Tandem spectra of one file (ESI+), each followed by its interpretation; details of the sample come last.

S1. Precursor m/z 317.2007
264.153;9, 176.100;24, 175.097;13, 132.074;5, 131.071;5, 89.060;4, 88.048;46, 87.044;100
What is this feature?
Small ions: 87.044 C4H7O2+. Formula: undetermined. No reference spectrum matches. RT 155 s.

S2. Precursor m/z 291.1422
291.141;77 precursor, 259.116;100 C10H20NaO6+ (loss of CH4O)
Best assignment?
Ion C11H24NaO7+, likely [M+Na]+ of C11H24O7; structure open. This ion alone may not settle the call. (p = 0.71). RT 161 s.

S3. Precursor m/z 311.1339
294.135;5, 294.098;8, 293.150;13, 293.112;23, 283.195;9, 276.088;5, 275.138;7, 275.101;7, 265.117;6, 248.092;5, 247.098;5, 229.085;5, 205.071;9 C8H13O6+, 204.102;5, 191.092;13 C8H15O5+, 163.097;8 C7H15O4+, 163.076;5 C10H11O2+, 161.097;5 C11H13O+, 161.045;5 C6H9O5+, 159.081;4 C11H11O+, 147.066;9 C6H11O4+, 133.086;15, 124.076;5, 119.071;5 C5H11O3+, 107.071;5 C4H11O3+, 103.039;100 C4H7O3+, 89.060;26 C4H9O2+, 87.044;29 C4H7O2+
Best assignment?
Ion C12H23O9+, likely [M+H]+ of C12H22O9; structure open. Class: Carboxylic acids and derivatives. (p = 0.88). RT 178 s.

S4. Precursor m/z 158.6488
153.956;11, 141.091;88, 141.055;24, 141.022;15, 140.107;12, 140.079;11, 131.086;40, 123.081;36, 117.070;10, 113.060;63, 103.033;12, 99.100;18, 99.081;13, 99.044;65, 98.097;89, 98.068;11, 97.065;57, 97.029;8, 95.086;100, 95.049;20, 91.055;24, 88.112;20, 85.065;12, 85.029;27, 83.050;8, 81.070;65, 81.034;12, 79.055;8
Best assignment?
Formula: undetermined. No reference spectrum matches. RT 179 s.

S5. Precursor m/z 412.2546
412.251;23 precursor, 395.134;11, 394.154;14, 394.114;9, 377.124;19, 376.146;11, 376.106;7, 367.197;100 C16H31O9+ (loss of C2H7N), 359.114;16, 348.146;6, 348.111;7, 331.119;13, 313.108;7, 303.124;6, 285.114;7, 279.142;6, 261.134;6, 173.081;9 C8H13O4+, 155.071;12 C8H11O3+, 133.086;21, 131.071;9 C6H11O3+, 125.060;6 C7H9O2+, 111.044;20 C6H7O2+, 99.044;12 C5H7O2+, 89.060;30 C4H9O2+, 87.044;29 C4H7O2+, 86.060;8 C4H8NO+, 83.050;8 C5H7O+
What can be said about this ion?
Ion formula probably C18H38NO9+. This ion alone may not settle the call. (p = 0.53). RT 193 s.

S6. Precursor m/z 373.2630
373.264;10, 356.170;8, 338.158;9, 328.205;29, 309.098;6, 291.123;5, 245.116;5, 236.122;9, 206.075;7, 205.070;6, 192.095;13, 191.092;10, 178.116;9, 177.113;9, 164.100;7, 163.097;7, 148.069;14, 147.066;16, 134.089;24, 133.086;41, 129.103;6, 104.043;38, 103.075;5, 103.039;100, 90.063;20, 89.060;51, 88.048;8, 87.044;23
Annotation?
Ion C16H38NO8+, likely [M+NH4]+ of C16H34O8; structure open. The selected precursor is its M+1 isotope peak. (p = 0.77). RT 202 s.

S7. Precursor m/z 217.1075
217.109;39 precursor, 199.097;6 C10H15O4+ (loss of H2O), 198.950;13, 161.081;25 C7H13O4+ (loss of C3H4O), 144.081;54, 143.071;100 C7H11O3+ (loss of C3H6O2), 125.060;11 C7H9O2+ (loss of C3H8O3), 115.076;8 C6H11O2+, 97.065;25 C6H9O+, 79.054;11 C6H7+
What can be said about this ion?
Ion formula probably C10H17O5+. (p = 0.85). RT 204 s.

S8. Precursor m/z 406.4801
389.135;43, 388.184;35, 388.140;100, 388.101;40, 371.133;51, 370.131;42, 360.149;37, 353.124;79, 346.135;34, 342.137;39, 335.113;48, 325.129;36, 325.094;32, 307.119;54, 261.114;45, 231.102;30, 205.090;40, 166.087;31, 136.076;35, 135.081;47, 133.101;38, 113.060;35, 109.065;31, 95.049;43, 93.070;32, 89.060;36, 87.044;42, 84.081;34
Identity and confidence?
Small ions: 166.087 C9H12NO2+, 136.076 C8H10NO+, 135.081 C9H11O+, 113.060 C6H9O2+, 109.065 C7H9O+, 95.049 C6H7O+, 93.070 C7H9+, 89.060 C4H9O2+, 87.044 C4H7O2+, 84.081 C5H10N+. Formula: undetermined. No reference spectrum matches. RT 217 s.

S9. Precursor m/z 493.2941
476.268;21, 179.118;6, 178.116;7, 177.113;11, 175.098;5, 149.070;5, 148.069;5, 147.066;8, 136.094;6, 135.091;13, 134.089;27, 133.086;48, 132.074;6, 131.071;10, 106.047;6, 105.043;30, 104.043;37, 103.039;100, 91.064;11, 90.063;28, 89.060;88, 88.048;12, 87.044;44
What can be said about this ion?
Neutral losses: NH3 to 476.268. Small ions: 147.066 C6H11O4+, 131.071 C6H11O3+, 103.039 C4H7O3+, 89.060 C4H9O2+, 87.044 C4H7O2+. Formula: undetermined. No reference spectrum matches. RT 250 s.

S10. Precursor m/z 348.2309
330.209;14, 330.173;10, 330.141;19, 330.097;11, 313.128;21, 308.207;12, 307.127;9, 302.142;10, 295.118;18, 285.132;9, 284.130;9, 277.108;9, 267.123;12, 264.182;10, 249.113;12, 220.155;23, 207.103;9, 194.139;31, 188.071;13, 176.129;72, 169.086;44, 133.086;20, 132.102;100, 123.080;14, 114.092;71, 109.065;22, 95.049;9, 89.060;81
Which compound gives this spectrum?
Small ions: 132.102 C6H14NO2+, 123.080 C8H11O+, 114.092 C6H12NO+, 109.065 C7H9O+, 95.049 C6H7O+, 89.060 C4H9O2+. Formula: undetermined. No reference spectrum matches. RT 250 s.

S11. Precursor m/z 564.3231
547.298;10 C23H47O14+ (loss of NH3), 283.176;4 C12H27O7+, 221.139;4 C10H21O5+, 221.103;4 C9H17O6+, 219.123;5 C10H19O5+, 203.092;4 C9H15O5+, 177.112;20 C8H17O4+, 177.076;10 C7H13O5+, 175.097;10 C8H15O4+, 159.065;8 C7H11O4+, 133.086;67, 133.050;6 C5H9O4+, 131.070;18 C6H11O3+, 115.039;4 C5H7O3+, 113.060;8 C6H9O2+, 103.039;20 C4H7O3+, 101.060;5 C5H9O2+, 99.044;5 C5H7O2+, 89.060;100 C4H9O2+, 87.044;96 C4H7O2+
Annotation?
Ion C23H50NO14+, likely [M+NH4]+ of C23H46O14; structure open. This scan alone may not settle the call. (p = 0.92). RT 251 s.

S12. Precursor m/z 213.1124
213.114;88 precursor, 196.096;14, 195.102;28 C11H15O3+ (loss of H2O), 185.071;100, 177.091;20 C11H13O2+ (loss of 2 H2O), 175.097;29 C8H15O4+ (loss of C3H2), 167.107;22 C10H15O2+ (loss of CH2O2), 167.072;14, 157.086;14 C8H13O3+ (loss of C3H4O), 155.071;18 C8H11O3+ (loss of C3H6O), 153.091;29 C9H13O2+ (loss of C2H4O2), 149.096;27 C10H13O+ (loss of CH2O2 + H2O), 139.076;16 C8H11O2+ (loss of C3H6O2), 135.081;22 C9H11O+ (loss of C2H6O3), 123.081;20 C8H11O+ (loss of C3H6O3), 121.101;14 C9H13+ (loss of C2H4O4), 121.065;13 C8H9O+ (loss of C3H8O3), 120.064;18, 119.061;19, 111.081;37 C7H11O+, 109.065;23 C7H9O+, 107.086;33 C8H11+, 95.086;13 C7H11+, 95.069;11, 95.049;12 C6H7O+, 94.065;16, 93.070;23 C7H9+, 83.086;42 C6H11+
What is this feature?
Ion C11H17O4+, likely [M+H]+ of C11H16O4; structure open. (p = 0.80). RT 254 s.
Chance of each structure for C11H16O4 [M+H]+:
- 8-oxo-8-prop-2-ynoxyoctanoic acid, C#CCOC(=O)CCCCCCC(=O)O (0.18)
- other (0.82)

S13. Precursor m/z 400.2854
400.285;47 precursor, 382.275;100 C25H36NO2+ (loss of H2O), 364.264;26 C25H34NO+ (loss of 2 H2O), 204.139;11 C13H18NO+, 186.128;5 C13H16N+, 178.123;6 C11H16NO+, 174.128;6 C12H16N+, 169.101;5 C13H13+, 160.112;23 C11H14N+, 159.117;15 C12H15+, 157.101;8 C12H13+, 147.117;6 C11H15+, 145.101;13 C11H13+, 143.086;9 C11H11+, 133.101;8, 131.086;8 C10H11+, 120.081;6 C8H10N+, 119.086;11 C9H11+, 109.064;6, 107.084;7, 105.069;15, 96.080;10, 95.084;6, 94.064;33, 93.069;10, 89.059;9, 81.069;12, 79.053;6 C6H7+
Identity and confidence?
Ion C25H38NO3+, likely [M+H]+ of C25H37NO3; structure open. (p = 0.82). RT 254 s.

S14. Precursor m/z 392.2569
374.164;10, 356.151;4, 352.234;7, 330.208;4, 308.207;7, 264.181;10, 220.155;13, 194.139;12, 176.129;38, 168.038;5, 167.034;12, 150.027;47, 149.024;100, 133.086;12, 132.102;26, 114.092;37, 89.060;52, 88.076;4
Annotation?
Small ions: 132.102 C6H14NO2+, 114.092 C6H12NO+, 89.060 C4H9O2+. Formula: undetermined. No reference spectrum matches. RT 265 s.

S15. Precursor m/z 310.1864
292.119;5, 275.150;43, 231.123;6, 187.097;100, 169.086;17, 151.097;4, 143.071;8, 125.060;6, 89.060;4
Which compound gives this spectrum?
Ion formula probably C13H28NO7+. Much of the strong signal is not assigned to this ion. RT 278 s.

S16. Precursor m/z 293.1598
276.124;7, 275.147;19, 275.131;10, 257.123;8, 248.128;9, 247.136;10, 230.118;6, 229.122;14, 215.107;8, 205.122;7, 201.128;7, 187.112;13, 187.097;100 C9H15O4+, 173.096;7 C12H13O+, 169.087;22, 159.117;8 C12H15+, 159.081;7 C11H11O+, 157.102;6 C12H13+, 145.101;8 C11H13+, 143.071;12 C7H11O3+, 138.092;14, 138.055;8, 133.102;6, 125.060;12 C7H9O2+, 124.076;11, 112.076;13, 97.065;7 C6H9O+, 95.049;6 C6H7O+
What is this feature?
Ion formula probably C13H25O7+. (p = 0.57). RT 278 s.
Chance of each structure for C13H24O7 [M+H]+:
- O=C(O)CCCCCC(=O)OCCOCCOCCO (in silico) (0.13)
- other (0.87)

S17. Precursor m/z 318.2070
318.207;9 precursor, 177.112;10, 176.107;6 C11H14NO+, 133.086;47, 124.081;8, 102.068;18, 89.060;100, 87.044;9 C4H7O2+, 80.055;22
What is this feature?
Ion formula C19H28NO3+; adduct and structure open. This scan alone may not settle the call. (p = 0.93). RT 282 s.

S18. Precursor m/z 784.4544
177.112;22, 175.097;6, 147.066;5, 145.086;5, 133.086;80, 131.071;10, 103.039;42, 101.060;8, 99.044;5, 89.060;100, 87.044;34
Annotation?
Small ions: 147.066 C6H11O4+, 145.086 C7H13O3+, 131.071 C6H11O3+, 103.039 C4H7O3+, 101.060 C5H9O2+, 99.044 C5H7O2+, 89.060 C4H9O2+, 87.044 C4H7O2+. Formula: undetermined. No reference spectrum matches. RT 290 s.

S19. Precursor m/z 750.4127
733.385;4 C32H61O18+ (loss of NH3), 235.118;4 C10H19O6+, 184.074;6, 177.112;16 C8H17O4+, 175.097;4 C8H15O4+, 173.081;7 C8H13O4+, 163.097;5 C7H15O4+, 155.071;17 C8H11O3+, 147.065;9 C6H11O4+, 137.060;5 C8H9O2+, 133.086;68, 131.071;8 C6H11O3+, 125.060;6 C7H9O2+, 111.044;19 C6H7O2+, 107.070;5 C4H11O3+, 103.039;71 C4H7O3+, 99.044;23 C5H7O2+, 95.050;5 C6H7O+, 89.060;100 C4H9O2+, 87.044;49 C4H7O2+, 83.049;6 C5H7O+
Identity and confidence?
Ion C32H64NO18+, likely [M+NH4]+ of C32H60O18; structure open. (p = 0.77). RT 295 s.

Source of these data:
Source given for the study: environmental samples
Acquired on: Q Exactive
Material: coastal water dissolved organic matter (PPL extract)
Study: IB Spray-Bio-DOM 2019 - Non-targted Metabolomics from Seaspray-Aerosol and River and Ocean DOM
